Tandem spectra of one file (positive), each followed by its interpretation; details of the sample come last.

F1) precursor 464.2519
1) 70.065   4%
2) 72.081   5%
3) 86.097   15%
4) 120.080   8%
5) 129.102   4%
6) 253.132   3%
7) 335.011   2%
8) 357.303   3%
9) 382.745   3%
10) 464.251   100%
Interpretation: C25H35N3NaO4+; most likely C25H35N3O4 as [M+Na]+. No structure assigned. Another ion of the same compound would help confirm this. (p = 0.89). It comes off at 2.8 min.
Assigned peaks: m/z 464.251 C25H35N3NaO4+ precursor; m/z 253.132 C14H18N2NaO+; m/z 129.102 C6H13N2O+; m/z 120.080 C8H10N+; m/z 86.097 C5H12N+; m/z 72.081 C4H10N+; m/z 70.065 C4H8N+

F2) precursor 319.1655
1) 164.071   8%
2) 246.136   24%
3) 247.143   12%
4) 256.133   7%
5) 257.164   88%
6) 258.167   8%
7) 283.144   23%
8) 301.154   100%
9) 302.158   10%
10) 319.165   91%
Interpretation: C17H23N2O4+; most likely C17H22N2O4 as [M+H]+. No structure assigned. (p = 0.85). It comes off at 3.1 min.
Assigned peaks: m/z 319.165 C17H23N2O4+ precursor; m/z 301.154 C17H21N2O3+ (H2O lost); m/z 283.144 C17H19N2O2+ (2 H2O lost); m/z 257.164 C16H21N2O+ (CH2O3 lost); m/z 256.133 C16H18NO2+ (CH5NO2 lost); m/z 247.143 C14H19N2O2+ (C3H4O2 lost); m/z 246.136 C14H18N2O2+•; m/z 164.071 C9H10NO2+ (C8H13NO2 lost)

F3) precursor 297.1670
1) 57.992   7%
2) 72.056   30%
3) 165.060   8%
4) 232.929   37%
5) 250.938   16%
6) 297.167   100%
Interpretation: Reads as inorganic or metal-containing ion. This scan alone may not settle the call. (p = 0.78). It comes off at 3.2 min.

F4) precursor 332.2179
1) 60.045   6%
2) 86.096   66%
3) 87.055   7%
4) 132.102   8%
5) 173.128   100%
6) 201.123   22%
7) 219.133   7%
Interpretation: Tentatively Ser-Ile-Leu, CCC(C)C(NC(=O)C(N)CO)C(=O)NC(CC(C)C)C(=O)O or a related isomer (C15H29N3O5, [M+H]+). Likely class: Carboxylic acids and derivatives. (p = 0.51). It comes off at 2.7 min.
Assigned peaks: m/z 219.133 C9H19N2O4+ (C6H11NO lost); m/z 201.123 C9H17N2O3+ (C6H13NO2 lost); m/z 173.128 C8H17N2O2+ (C7H13NO3 lost); m/z 132.102 C6H14NO2+; m/z 87.055 C3H7N2O+; m/z 86.096 C5H12N+; m/z 60.045 C2H6NO+
Possible structures for C15H29N3O5 [M+H]+ (probability): 16% Ser-Ile-Ile, CCC(C)C(NC(=O)C(NC(=O)C(N)CO)C(C)CC)C(=O)O; 10% Ser-Ile-Leu, CCC(C)C(NC(=O)C(N)CO)C(=O)NC(CC(C)C)C(=O)O; 4% Ser-Leu-Leu, CC(C)CC(NC(=O)C(CC(C)C)NC(=O)C(N)CO)C(=O)O; 4% Ser-Leu-Ile, CCC(C)C(NC(=O)C(CC(C)C)NC(=O)C(N)CO)C(=O)O; 66% something else

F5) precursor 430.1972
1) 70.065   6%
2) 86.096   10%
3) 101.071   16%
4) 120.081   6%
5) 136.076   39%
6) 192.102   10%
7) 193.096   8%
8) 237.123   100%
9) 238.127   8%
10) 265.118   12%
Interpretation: [M+H]+ of C22H27N3O6; probably Thr-Tyr-Phe, CC(O)C(N)C(=O)NC(Cc1ccc(O)cc1)C(=O)NC(Cc1ccccc1)C(=O)O or a near isomer. (p = 0.74). It comes off at 2.7 min.
Assigned peaks: m/z 265.118 C13H17N2O4+ (C9H11NO2 lost); m/z 237.123 C12H17N2O3+ (C10H11NO3 lost); m/z 193.096 C10H13N2O2+; m/z 192.102 C11H14NO2+; m/z 136.076 C8H10NO+; m/z 120.081 C8H10N+; m/z 101.071 C4H9N2O+; m/z 86.096 C5H12N+; m/z 70.065 C4H8N+
Possible structures for C22H27N3O6 [M+H]+ (probability): 74% Thr-Tyr-Phe, CC(O)C(N)C(=O)NC(Cc1ccc(O)cc1)C(=O)NC(Cc1ccccc1)C(=O)O; 26% something else

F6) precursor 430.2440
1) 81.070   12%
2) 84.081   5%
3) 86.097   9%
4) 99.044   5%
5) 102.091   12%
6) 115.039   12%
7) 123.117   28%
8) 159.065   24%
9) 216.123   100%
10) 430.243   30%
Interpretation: Likely COC(=O)CCC(=O)OCCN1C(C)(C)CC(OC(=O)CCC(=O)OC)CC1(C)C (C21H35NO8, [M+H]+). (p = 0.77). It comes off at 3.1 min.
Assigned peaks: m/z 430.243 C21H36NO8+ precursor; m/z 216.123 C10H18NO4+; m/z 159.065 C7H11O4+ (piece *CCOC(=O)CCC(=O)OC); m/z 123.117 C9H15+; m/z 115.039 C5H7O3+ (piece *C(=O)CCC(=O)OC); m/z 102.091 C5H12NO+; m/z 99.044 C5H7O2+; m/z 86.097 C5H12N+; m/z 84.081 C5H10N+ tetrahydropyridinium (piperidine type); m/z 81.070 C6H9+
Possible structures for C21H35NO8 [M+H]+ (probability): 77% COC(=O)CCC(=O)OCCN1C(C)(C)CC(OC(=O)CCC(=O)OC)CC1(C)C; 23% something else

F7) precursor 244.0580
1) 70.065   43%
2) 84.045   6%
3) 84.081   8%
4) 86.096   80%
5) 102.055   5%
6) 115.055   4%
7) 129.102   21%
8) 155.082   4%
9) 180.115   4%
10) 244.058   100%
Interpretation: Formula candidates: C6H15NO7P+ 0.26. Fragments with one fitting formula: 155.082 C7H11N2O2+, 102.055 C4H8NO2+, 86.096 C5H12N+, 84.081 C5H10N+, 84.045 C4H6NO+, 70.065 C4H8N+. Commonly read as 86.096 (leucine or isoleucine immonium), 70.065 (proline immonium), though other structures fit. It comes off at 2.8 min.

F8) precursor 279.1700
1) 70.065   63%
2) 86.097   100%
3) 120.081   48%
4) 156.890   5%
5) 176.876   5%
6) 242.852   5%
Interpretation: [M+H]+ of C15H22N2O3; probably H-Leu-Phe-OH, CC(C)CC(N)C(=O)NC(Cc1ccccc1)C(=O)O or a near isomer. (p = 0.71). It comes off at 2.8 min.
Assigned peaks: m/z 120.081 C8H10N+ (C7H13NO3 lost); m/z 86.097 C5H12N+ (C10H11NO3 lost); m/z 70.065 C4H8N+
Possible structures for C15H22N2O3 [M+H]+ (probability): 50% H-Leu-Phe-OH, CC(C)CC(N)C(=O)NC(Cc1ccccc1)C(=O)O; 6% H-Ile-Phe, CCC(C)C(N)C(=O)NC(Cc1ccccc1)C(=O)O; 44% something else

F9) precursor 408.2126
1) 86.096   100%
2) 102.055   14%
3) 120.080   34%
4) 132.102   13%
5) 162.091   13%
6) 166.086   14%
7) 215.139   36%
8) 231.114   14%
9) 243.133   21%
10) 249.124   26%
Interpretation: Tentatively Glu-Ile-Phe, CCC(C)C(NC(=O)C(N)CCC(=O)O)C(=O)NC(Cc1ccccc1)C(=O)O or a related isomer (C20H29N3O6, [M+H]+). (p = 0.52). It comes off at 3.0 min.
Assigned peaks: m/z 249.124 C13H17N2O3+ (C7H13NO3 lost); m/z 243.133 C11H19N2O4+ (C9H11NO2 lost); m/z 231.114 C13H15N2O2+ (C7H15NO4 lost); m/z 215.139 C10H19N2O3+ (C10H11NO3 lost); m/z 166.086 C9H12NO2+; m/z 162.091 C10H12NO+; m/z 132.102 C6H14NO2+; m/z 120.080 C8H10N+; m/z 102.055 C4H8NO2+; m/z 86.096 C5H12N+
Possible structures for C20H29N3O6 [M+H]+ (probability): 10% Glu-Phe-Ile, CCC(C)C(NC(=O)C(Cc1ccccc1)NC(=O)C(N)CCC(=O)O)C(=O)O; 7% Glu-Ile-Phe, CCC(C)C(NC(=O)C(N)CCC(=O)O)C(=O)NC(Cc1ccccc1)C(=O)O; 83% something else

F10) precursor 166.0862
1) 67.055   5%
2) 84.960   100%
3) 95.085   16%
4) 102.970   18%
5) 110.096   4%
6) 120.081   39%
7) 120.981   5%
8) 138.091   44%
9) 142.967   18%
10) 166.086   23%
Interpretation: Composition C9H12NO2+; not identified further. Some main peaks are unassigned, so the spectrum may be mixed. It comes off at 3.3 min.

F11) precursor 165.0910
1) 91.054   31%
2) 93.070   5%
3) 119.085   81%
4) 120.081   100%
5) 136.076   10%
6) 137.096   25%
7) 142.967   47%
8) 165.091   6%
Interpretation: Neutral losses: CO to 137.096, CH2O2 to 119.085. Fragments with one fitting formula: 137.096 C9H13O+, 136.076 C8H10NO+, 120.081 C8H10N+, 119.085 C9H11+, 93.070 C7H9+, 91.054 C7H7+. Commonly read as 120.081 (phenylalanine immonium), 91.054 (benzyl or tropylium), though other structures fit. It comes off at 2.7 min.

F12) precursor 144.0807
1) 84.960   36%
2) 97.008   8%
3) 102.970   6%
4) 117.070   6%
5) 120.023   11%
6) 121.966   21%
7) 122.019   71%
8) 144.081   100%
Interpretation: Composition C10H10N+; not identified further. May be an in-source fragment. Some main peaks are unassigned, so the spectrum may be mixed. It comes off at 3.3 min.

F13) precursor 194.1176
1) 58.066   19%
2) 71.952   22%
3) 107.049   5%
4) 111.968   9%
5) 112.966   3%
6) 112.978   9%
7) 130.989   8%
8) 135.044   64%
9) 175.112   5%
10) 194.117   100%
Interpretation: C11H16NO2+; most likely C11H16NO2 as [M]+. No structure assigned. (p = 0.81). It comes off at 3.4 min.
Assigned peaks: m/z 194.117 C11H16NO2+ precursor; m/z 135.044 C8H7O2+ (C3H9N lost); m/z 107.049 C7H7O+ (C4H9NO lost); m/z 58.066 C3H8N+ (C8H8O2 lost)
Possible structures for C11H16NO2 [M]+ (probability): 48% (4-carboxyphenyl)methyl-trimethylazanium, C[N+](C)(C)Cc1ccc(C(=O)O)cc1; 3% (3-carboxyphenyl)methyl-trimethylazanium, C[N+](C)(C)Cc1cccc(C(=O)O)c1; 49% something else

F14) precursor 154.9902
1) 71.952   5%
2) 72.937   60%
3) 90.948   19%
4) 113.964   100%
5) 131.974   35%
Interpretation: Reads as inorganic or metal-containing ion. (p = 0.80). It comes off at 3.1 min.

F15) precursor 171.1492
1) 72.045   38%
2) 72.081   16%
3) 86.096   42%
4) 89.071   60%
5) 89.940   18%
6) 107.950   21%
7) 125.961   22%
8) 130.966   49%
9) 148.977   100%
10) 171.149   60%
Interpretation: Ion formula probably C9H19N2O+. Some main peaks are unassigned, so the spectrum may be mixed. It comes off at 2.8 min.

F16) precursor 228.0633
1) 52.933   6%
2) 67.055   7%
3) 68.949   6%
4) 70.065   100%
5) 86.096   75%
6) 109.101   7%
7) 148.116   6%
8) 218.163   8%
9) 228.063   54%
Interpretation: C11H11NNaO3+; most likely C11H11NO3 as [M+Na]+. No structure assigned. Another ion of the same compound would help confirm this. (p = 0.78). It comes off at 3.2 min.
Assigned peaks: m/z 228.063 C11H11NNaO3+ precursor; m/z 70.065 C4H8N+ (C7H3NaO3 lost); m/z 67.055 C5H7+ (C6H4NNaO3 lost)

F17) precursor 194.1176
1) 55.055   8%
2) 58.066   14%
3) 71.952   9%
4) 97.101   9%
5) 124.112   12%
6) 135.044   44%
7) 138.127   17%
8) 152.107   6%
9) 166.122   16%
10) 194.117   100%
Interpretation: C11H16NO2+; most likely C11H15NO2 as [M+H]+. No structure assigned. (p = 0.82). It comes off at 3.0 min.
Assigned peaks: m/z 194.117 C11H16NO2+ precursor; m/z 166.122 C10H16NO+ (CO lost); m/z 152.107 C9H14NO+ (C2H2O lost); m/z 138.127 C9H16N+ (C2O2 lost); m/z 135.044 C8H7O2+ (C3H9N lost); m/z 124.112 C8H14N+ (C3H2O2 lost); m/z 97.101 C7H13+ (C4H3NO2 lost); m/z 58.066 C3H8N+ (C8H8O2 lost); m/z 55.055 C4H7+ (C7H9NO2 lost)

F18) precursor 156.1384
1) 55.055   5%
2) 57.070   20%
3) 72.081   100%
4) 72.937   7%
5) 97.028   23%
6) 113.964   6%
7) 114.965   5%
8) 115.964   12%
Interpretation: C9H18NO+; most likely C9H17NO as [M+H]+. No structure assigned. (p = 0.78). It comes off at 3.3 min.
Assigned peaks: m/z 72.081 C4H10N+ (C5H8O lost); m/z 57.070 C4H9+ (C5H9NO lost); m/z 55.055 C4H7+ (C5H11NO lost)

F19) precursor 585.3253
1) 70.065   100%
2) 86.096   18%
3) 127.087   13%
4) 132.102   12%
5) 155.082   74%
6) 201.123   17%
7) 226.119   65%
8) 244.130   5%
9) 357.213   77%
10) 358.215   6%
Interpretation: C26H45N6O9+; most likely C26H44N6O9 as [M+H]+. No structure assigned. (p = 0.89). It comes off at 3.0 min.
Assigned peaks: m/z 226.119 C10H16N3O3+; m/z 201.123 C9H17N2O3+; m/z 155.082 C7H11N2O2+; m/z 132.102 C6H14NO2+; m/z 127.087 C6H11N2O+; m/z 86.096 C5H12N+; m/z 70.065 C4H8N+

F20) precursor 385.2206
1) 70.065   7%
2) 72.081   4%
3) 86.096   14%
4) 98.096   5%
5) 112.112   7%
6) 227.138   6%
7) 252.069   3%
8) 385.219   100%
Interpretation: Fragments with one fitting formula: 112.112 C7H14N+, 98.096 C6H12N+, 86.096 C5H12N+, 72.081 C4H10N+, 70.065 C4H8N+. Commonly read as 86.096 (leucine or isoleucine immonium), 70.065 (proline immonium), though other structures fit. It comes off at 3.1 min.

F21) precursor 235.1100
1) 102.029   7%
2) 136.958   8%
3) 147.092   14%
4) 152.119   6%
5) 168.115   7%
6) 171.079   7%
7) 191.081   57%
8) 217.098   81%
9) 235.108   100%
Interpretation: C12H15N2O3+; most likely C12H14N2O3 as [M+H]+. No structure assigned. (p = 0.84). It comes off at 2.9 min.
Assigned peaks: m/z 235.108 C12H15N2O3+ precursor; m/z 217.098 C12H13N2O2+ (H2O lost); m/z 191.081 C10H11N2O2+ (C2H4O lost); m/z 147.092 C9H11N2+ (C3H4O3 lost)

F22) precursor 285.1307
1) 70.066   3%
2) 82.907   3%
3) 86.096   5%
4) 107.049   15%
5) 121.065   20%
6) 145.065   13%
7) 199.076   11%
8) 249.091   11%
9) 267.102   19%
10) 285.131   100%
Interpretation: Reads as calcium adduct ion (CaC12H25N2OS+). (p = 0.51). It comes off at 3.1 min.

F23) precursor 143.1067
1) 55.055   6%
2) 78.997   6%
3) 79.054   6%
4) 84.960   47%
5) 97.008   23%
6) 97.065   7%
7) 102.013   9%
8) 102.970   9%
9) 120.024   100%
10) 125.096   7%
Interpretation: Ion formula probably C8H15O2+. Some main peaks are unassigned, so the spectrum may be mixed. It comes off at 3.1 min.

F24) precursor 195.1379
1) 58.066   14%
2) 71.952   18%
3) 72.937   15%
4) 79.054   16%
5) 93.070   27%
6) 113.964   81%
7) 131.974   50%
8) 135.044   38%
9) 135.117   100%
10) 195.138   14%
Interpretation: C12H19O2+; most likely C12H18O2 as [M+H]+. No structure assigned. It comes off at 2.7 min.

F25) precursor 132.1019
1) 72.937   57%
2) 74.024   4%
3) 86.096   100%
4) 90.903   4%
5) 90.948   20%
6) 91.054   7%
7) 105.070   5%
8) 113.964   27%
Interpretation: C6H14NO2+; most likely C6H13NO2 as [M+H]+. No structure assigned. It comes off at 2.8 min.

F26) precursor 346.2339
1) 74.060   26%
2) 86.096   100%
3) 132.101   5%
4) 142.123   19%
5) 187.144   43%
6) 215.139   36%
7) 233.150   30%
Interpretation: Tentatively Thr-Leu-Ile, CCC(C)C(NC(=O)C(CC(C)C)NC(=O)C(N)C(C)O)C(=O)O or a related isomer (C16H31N3O5, [M+H]+). Likely class: Polypeptides. (p = 0.52). It comes off at 2.8 min.
Assigned peaks: m/z 233.150 C10H21N2O4+ (C6H11NO lost); m/z 215.139 C10H19N2O3+ (C6H13NO2 lost); m/z 187.144 C9H19N2O2+ (C7H13NO3 lost); m/z 142.123 C8H16NO+; m/z 132.101 C6H14NO2+; m/z 86.096 C5H12N+; m/z 74.060 C3H8NO+
Possible structures for C16H31N3O5 [M+H]+ (probability): 13% Thr-Ile-Ile, CCC(C)C(NC(=O)C(NC(=O)C(N)C(C)O)C(C)CC)C(=O)O; 7% Thr-Ile-Leu, CCC(C)C(NC(=O)C(N)C(C)O)C(=O)NC(CC(C)C)C(=O)O; 5% Thr-Leu-Ile, CCC(C)C(NC(=O)C(CC(C)C)NC(=O)C(N)C(C)O)C(=O)O; 75% something else

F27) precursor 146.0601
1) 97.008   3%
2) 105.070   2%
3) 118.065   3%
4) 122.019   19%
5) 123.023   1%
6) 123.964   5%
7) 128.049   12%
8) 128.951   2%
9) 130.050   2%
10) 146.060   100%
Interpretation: Composition C9H8NO+; not identified further. It comes off at 3.2 min.

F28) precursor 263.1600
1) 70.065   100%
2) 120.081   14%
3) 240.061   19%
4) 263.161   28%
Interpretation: Formula candidates: C11H23N2O5+ 0.53. If C11H23N2O5+: fragments: 120.081 C8H10N+, 70.065 C4H8N+. It comes off at 3.0 min.

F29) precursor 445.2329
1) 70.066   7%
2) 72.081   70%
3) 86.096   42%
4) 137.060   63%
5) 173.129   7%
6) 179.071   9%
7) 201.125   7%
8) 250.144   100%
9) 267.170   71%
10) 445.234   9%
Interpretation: [M+H]+ of C24H32N2O6; best candidate, uncertain: JBIR-94, COc1cc(CCC(=O)NCCCCNC(=O)CCc2ccc(O)c(OC)c2)ccc1O. Likely class: Phenols. (p = 0.68). It comes off at 3.4 min.
Assigned peaks: m/z 445.234 C24H33N2O6+ precursor; m/z 267.170 C14H23N2O3+ (C10H10O3 lost); m/z 250.144 C14H20NO3+ (C10H13NO3 lost); m/z 179.071 C10H11O3+; m/z 173.129 C8H17N2O2+; m/z 137.060 C8H9O2+; m/z 86.096 C5H12N+; m/z 72.081 C4H10N+; m/z 70.066 C4H8N+
Possible structures for C24H32N2O6 [M+H]+ (probability): 68% JBIR-94, COc1cc(CCC(=O)NCCCCNC(=O)CCc2ccc(O)c(OC)c2)ccc1O; 32% something else

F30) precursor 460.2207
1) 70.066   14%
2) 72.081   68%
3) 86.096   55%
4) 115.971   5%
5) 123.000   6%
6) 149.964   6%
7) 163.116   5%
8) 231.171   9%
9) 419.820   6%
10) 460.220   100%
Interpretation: Tentatively Dicoumaroyl Spermidine, O=C(C=Cc1ccc(O)cc1)NCCCCNCCCNC(=O)C=Cc1ccc(O)cc1 or a related isomer (C25H31N3O4, [M+Na]+). Another ion of the same compound would help confirm this. (p = 0.59). It comes off at 3.0 min.
Assigned peaks: m/z 460.220 C25H31N3NaO4+ precursor; m/z 86.096 C5H12N+; m/z 72.081 C4H10N+; m/z 70.066 C4H8N+

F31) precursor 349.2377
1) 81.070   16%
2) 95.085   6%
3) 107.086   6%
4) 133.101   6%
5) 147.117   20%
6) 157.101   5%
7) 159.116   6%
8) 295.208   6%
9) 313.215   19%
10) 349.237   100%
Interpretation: Tentatively Alfadolone, CC12CC(=O)C3C(CCC4CC(O)CCC43C)C1CCC2C(=O)CO or a related isomer (C21H32O4, [M+H]+). (p = 0.62). It comes off at 3.3 min.
Assigned peaks: m/z 349.237 C21H33O4+ precursor; m/z 313.215 C21H29O2+ (2 H2O lost); m/z 159.116 C12H15+ (C9H18O4 lost); m/z 157.101 C12H13+ (C9H20O4 lost); m/z 147.117 C11H15+; m/z 133.101 C10H13+; m/z 107.086 C8H11+; m/z 95.085 C7H11+; m/z 81.070 C6H9+
Possible structures for C21H32O4 [M+H]+ (probability): 42% Alfadolone, CC12CC(=O)C3C(CCC4CC(O)CCC43C)C1CCC2C(=O)CO; 20% CC(=O)C1(O)CCC2C3CCC4CC(O)CCC4(C)C3C(=O)CC21C; 7% CC(=O)C1CCC2C3CCC4CC(O)C(O)CC4(C)C3C(=O)CC12C; 31% something else

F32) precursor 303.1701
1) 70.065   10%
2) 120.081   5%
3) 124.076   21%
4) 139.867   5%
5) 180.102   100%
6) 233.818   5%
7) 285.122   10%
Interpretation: Ion formula probably C17H23N2O3+. (p = 0.53). It comes off at 3.2 min.
Assigned peaks: m/z 180.102 C10H14NO2+ (C7H9NO lost); m/z 124.076 C7H10NO+ (C10H13NO2 lost); m/z 120.081 C8H10N+ (C9H13NO3 lost); m/z 70.065 C4H8N+

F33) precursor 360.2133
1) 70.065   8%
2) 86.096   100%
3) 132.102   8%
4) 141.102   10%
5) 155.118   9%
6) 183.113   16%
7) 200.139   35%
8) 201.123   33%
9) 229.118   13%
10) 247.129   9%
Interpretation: Tentatively Leu-Asp-Ile, CCC(C)C(NC(=O)C(CC(=O)O)NC(=O)C(N)CC(C)C)C(=O)O or a related isomer (C16H29N3O6, [M+H]+). (p = 0.51). It comes off at 2.7 min.
Assigned peaks: m/z 247.129 C10H19N2O5+ (C6H11NO lost); m/z 229.118 C10H17N2O4+ (C6H13NO2 lost); m/z 201.123 C9H17N2O3+ (C7H13NO3 lost); m/z 200.139 C9H18N3O2+ (C7H12O4 lost); m/z 183.113 C9H15N2O2+ (C7H15NO4 lost); m/z 155.118 C8H15N2O+; m/z 141.102 C7H13N2O+; m/z 132.102 C6H14NO2+; m/z 86.096 C5H12N+; m/z 70.065 C4H8N+
Possible structures for C16H29N3O6 [M+H]+ (probability): 10% Leu-Asp-Ile, CCC(C)C(NC(=O)C(CC(=O)O)NC(=O)C(N)CC(C)C)C(=O)O; 8% Ile-Asp-Ile, CCC(C)C(N)C(=O)NC(CC(=O)O)C(=O)NC(C(=O)O)C(C)CC; 6% Leu-Asp-Leu, CC(C)CC(N)C(=O)NC(CC(=O)O)C(=O)NC(CC(C)C)C(=O)O; 4% Ile-Asp-Leu, CCC(C)C(N)C(=O)NC(CC(=O)O)C(=O)NC(CC(C)C)C(=O)O; 72% something else

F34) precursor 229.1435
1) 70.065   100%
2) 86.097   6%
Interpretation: Formula candidates: C13H17N4+ 0.14. Fragments with one fitting formula: 86.097 C5H12N+, 70.065 C4H8N+. Commonly read as 70.065 (proline immonium), though other structures fit. It comes off at 3.4 min.

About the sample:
Sample origin: Rattus norvegicus
Acquired on: Q Exactive
Preparation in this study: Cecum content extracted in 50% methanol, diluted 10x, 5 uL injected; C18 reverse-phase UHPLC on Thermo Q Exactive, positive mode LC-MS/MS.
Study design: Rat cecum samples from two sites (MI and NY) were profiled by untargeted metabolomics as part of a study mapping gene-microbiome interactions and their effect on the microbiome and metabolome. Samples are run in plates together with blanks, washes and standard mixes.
Setting: site NY
Extract: 50% MeOH
Material: cecum
Method: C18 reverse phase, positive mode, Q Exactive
Study: CMI - SEED - Cecum Metabolomics
Tags: rat, cecum, SEED, CMI
